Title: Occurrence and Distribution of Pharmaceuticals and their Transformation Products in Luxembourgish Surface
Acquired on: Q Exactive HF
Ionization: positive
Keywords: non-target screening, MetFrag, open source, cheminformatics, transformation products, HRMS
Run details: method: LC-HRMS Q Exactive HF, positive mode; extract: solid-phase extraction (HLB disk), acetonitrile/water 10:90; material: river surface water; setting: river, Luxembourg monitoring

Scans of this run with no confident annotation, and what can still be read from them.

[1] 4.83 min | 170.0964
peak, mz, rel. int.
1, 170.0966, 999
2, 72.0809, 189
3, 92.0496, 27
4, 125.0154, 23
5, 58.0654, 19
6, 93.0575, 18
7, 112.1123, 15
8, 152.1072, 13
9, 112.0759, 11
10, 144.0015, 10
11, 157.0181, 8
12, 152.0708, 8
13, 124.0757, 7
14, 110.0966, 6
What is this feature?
The ion is C12H12N+.

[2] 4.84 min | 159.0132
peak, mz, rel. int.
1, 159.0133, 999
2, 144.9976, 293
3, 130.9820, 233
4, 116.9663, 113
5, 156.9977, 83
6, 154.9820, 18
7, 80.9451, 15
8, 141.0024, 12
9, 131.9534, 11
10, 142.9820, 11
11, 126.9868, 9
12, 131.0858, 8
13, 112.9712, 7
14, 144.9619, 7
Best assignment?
Likely inorganic or metal-containing ion. This scan alone may not settle the call.

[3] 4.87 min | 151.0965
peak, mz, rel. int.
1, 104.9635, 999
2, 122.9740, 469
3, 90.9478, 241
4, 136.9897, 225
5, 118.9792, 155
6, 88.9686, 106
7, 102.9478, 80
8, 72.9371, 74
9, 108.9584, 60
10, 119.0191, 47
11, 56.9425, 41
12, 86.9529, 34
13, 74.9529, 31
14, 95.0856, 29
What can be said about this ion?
Ion C6H15O4+, likely [M+H]+ of C6H14O4; structure open. Much of the strong signal is not assigned to this ion.
